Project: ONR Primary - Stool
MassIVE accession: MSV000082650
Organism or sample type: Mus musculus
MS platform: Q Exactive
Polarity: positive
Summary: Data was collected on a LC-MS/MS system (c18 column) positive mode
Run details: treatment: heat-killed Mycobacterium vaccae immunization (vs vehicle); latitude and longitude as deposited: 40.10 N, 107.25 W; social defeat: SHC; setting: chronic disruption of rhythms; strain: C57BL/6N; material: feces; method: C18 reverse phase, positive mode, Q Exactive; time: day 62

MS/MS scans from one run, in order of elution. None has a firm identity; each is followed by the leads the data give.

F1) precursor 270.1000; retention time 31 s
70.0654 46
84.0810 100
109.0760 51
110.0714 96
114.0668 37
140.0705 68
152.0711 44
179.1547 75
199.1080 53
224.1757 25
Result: Small ions: 152.0711 C8H10NO2+, 140.0705 C7H10NO2+, 110.0714 C5H8N3+, 109.0760 C6H9N2+, 84.0810 C5H10N+, 70.0654 C4H8N+. Possible markers: 110.0714 (histidine immonium), 84.0810 (lysine or pipecolate immonium), 70.0654 (proline immonium).

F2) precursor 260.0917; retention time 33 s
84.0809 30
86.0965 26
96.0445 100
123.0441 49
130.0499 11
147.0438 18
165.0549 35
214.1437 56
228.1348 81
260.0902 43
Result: C14H14NO4+; most likely C14H14NO4 as [M]+. No structure assigned.
Chance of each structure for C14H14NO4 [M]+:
O=C(O)C(Cc1ccc(O)cc1)[n+]1cccc(O)c1 (in silico) (0.18)
something else (0.82)
Fragment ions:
260.0902: C14H14NO4+ precursor
165.0549: C9H9O3+ (C5H5NO lost)
147.0438: C9H7O2+
130.0499: C5H8NO3+
123.0441: C7H7O2+
96.0445: C5H6NO+

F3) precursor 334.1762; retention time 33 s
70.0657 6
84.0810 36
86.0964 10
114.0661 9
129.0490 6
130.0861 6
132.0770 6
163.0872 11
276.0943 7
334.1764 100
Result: Tentative formulas, best first: C17H24N3O4+ 0.89. The first would be C17H23N3O4 as [M+H]+. Under C17H24N3O4+: assigned ions: 163.0872 C9H11N2O+, 132.0770 C4H10N3O2+, 130.0861 C6H12NO2+, 114.0661 C4H8N3O+, 86.0964 C5H12N+, 84.0810 C5H10N+, 70.0657 C4H8N+.

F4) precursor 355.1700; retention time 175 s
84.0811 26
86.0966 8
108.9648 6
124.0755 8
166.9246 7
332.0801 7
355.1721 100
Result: Small ions: 124.0755 C7H10NO+, 86.0966 C5H12N+, 84.0811 C5H10N+. Possible markers: 86.0966 (leucine or isoleucine immonium), 84.0811 (lysine or pipecolate immonium).

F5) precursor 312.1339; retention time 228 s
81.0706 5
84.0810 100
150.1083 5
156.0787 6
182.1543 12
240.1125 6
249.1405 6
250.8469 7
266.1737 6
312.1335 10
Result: Ion formula probably C17H18N3O3+.
Fragment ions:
312.1335: C17H18N3O3+ precursor
240.1125: C14H14N3O+ (C3H4O2 lost)
84.0810: C5H10N+
81.0706: C6H9+

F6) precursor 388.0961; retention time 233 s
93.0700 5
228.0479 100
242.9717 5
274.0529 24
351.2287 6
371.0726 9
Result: Ion formula probably C18H18N3O5S+.
Fragment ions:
274.0529: C14H12NO3S+
228.0479: C13H10NOS+
93.0700: C7H9+

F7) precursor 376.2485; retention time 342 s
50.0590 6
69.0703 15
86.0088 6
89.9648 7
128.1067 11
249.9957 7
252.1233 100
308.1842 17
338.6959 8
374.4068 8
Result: Tentative formulas, best first: C22H34NO4+ 0.74. Under C22H34NO4+: main product ions: 252.1233 C13H18NO4+, 128.1067 C7H14NO+, 69.0703 C5H9+.
